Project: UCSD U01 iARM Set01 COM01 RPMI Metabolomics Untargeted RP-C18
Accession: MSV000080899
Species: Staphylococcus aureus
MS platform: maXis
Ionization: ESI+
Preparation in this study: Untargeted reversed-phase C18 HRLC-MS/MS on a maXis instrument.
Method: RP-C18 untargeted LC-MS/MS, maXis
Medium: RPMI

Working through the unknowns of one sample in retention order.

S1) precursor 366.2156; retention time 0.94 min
{"moz": [86.102,110.076,111.078,116.075,138.070,156.081,166.065,167.067,178.138,190.137,223.159,234.127,235.123,236.124,251.153,252.156,253.132], "intensity": [7,100,6,4,9,12,66,5,23,7,23,33,27,3,35,4,13], "ion": ["","","","","","C11H10N+","C12H8N+","","","","","","C16H15N2+ (CH13N3O4 lost)","","C12H19N4O2+ (C5H9NO2 lost)","",""]}
Interpretation: Ion formula probably C17H28N5O4+. The call may need more than this one scan. Confidence 0.61.
Candidates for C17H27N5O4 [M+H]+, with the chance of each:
  CCC(C)C(NC(=O)C1CCCN1)C(=O)NC(Cc1cnc[nH]1)C(=O)O: 0.10
  CC(C)CC(NC(=O)C1CCCN1)C(=O)NC(Cc1cnc[nH]1)C(=O)O: 0.04
  not listed: 0.86

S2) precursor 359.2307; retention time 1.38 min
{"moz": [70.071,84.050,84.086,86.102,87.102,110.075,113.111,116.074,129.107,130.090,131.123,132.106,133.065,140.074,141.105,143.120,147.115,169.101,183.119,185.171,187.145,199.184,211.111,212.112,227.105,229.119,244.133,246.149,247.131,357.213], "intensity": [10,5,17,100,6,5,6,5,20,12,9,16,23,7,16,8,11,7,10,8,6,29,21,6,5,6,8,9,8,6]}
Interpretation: Ion formula probably C16H31N4O5+. The call may need more than this one scan. Much of the strong signal is not assigned to this ion.

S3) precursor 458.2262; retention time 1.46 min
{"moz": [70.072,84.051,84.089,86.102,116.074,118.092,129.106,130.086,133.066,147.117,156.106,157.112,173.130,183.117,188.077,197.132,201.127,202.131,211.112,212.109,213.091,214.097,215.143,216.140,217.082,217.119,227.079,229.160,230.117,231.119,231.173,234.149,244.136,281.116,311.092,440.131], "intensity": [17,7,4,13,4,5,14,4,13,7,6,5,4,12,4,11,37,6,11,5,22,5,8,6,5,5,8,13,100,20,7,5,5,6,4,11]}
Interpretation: Candidate ion formulas, none certain: C18H36NO12+ 0.19.

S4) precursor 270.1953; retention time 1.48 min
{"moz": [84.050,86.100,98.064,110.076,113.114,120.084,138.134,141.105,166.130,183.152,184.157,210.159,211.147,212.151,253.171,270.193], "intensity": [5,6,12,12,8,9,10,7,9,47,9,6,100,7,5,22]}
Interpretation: Ion formula probably C12H24N5O2+. This scan alone may not settle the call. Much of the strong signal is not assigned to this ion.

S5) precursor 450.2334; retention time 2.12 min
{"moz": [70.072,86.102,102.060,104.058,116.078,130.066,130.091,132.086,138.057,147.079,159.097,160.099,166.058,170.064,171.066,173.131,180.080,185.057,185.095,188.075,189.076,199.076,202.089,217.086,225.124,245.079,262.105,263.110,266.115,322.175,323.180,405.213,406.212,433.207,434.208,450.234], "intensity": [8,7,6,7,9,15,8,9,8,11,45,7,7,21,7,7,10,8,14,20,11,10,6,9,23,9,9,10,5,39,5,29,5,7,5,100], "ion": ["","","","","","C9H8N+","","","C7H8NO2+","","","","","","","","","","","","","C13H11O2+","","","","","","C10H16N4NaO3+ (C9H17NO3 lost)","C12H16N3O4+ (C7H17N2NaO2 lost)","","","C18H30N4NaO5+ (CH3NO lost)","","C19H30N4NaO6+ (NH3 lost)","","C19H33N5NaO6+ (precursor)"]}
Interpretation: C19H33N5NaO6+; most likely C19H33N5O6 as [M+Na]+. No structure assigned. This scan alone may not settle the call. Confidence 0.80.
Candidates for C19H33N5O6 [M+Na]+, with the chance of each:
  CC(C)CC(NC(=O)C(C)N)C(=O)N1CCCC1C(=O)NC(CCC(N)=O)C(=O)O (in silico): 0.10
  CCC(C)C(NC(=O)C(C)N)C(=O)N1CCCC1C(=O)NC(CCC(N)=O)C(=O)O (in silico): 0.03
  not listed: 0.87

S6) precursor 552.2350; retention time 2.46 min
{"moz": [70.072,110.077,136.081,137.084,159.082,185.097,187.076,203.108,204.111,213.092,227.119,366.170], "intensity": [6,10,78,8,10,4,7,100,10,5,8,5], "ion": ["","","","","C11H11O+","","C12H11O2+","C13H15O2+","","C14H13O2+","C14H15N2O+",""]}
Interpretation: C24H34N5O10+; most likely C24H33N5O10 as [M+H]+. No structure assigned. This scan alone may not settle the call. Confidence 0.74.
Candidates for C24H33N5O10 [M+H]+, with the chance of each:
  CC(NC(=O)C(N)CC(=O)O)C(=O)NC(Cc1ccc(O)cc1)C(=O)N1CCCC1C(=O)NC(CO)C(=O)O: 0.39
  not listed: 0.61

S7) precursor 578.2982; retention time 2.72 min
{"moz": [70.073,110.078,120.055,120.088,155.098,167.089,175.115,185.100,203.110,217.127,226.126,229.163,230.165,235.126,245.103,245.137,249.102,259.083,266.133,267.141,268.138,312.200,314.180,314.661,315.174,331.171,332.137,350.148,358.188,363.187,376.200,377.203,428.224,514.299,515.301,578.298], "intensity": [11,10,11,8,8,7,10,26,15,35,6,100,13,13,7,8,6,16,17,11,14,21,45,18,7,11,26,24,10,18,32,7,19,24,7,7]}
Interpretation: Candidate ion formulas, none certain: C27H48NO10S+ 0.11.

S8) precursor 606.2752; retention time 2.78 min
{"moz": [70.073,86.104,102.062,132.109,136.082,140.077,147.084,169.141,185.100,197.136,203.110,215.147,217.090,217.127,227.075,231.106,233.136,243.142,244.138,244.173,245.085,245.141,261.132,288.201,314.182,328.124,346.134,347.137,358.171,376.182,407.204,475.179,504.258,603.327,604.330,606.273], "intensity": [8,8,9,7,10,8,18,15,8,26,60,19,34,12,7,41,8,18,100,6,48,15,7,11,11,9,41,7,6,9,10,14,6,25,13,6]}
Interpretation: Candidate ion formulas, none certain: C31H44NO9S+ 0.10.
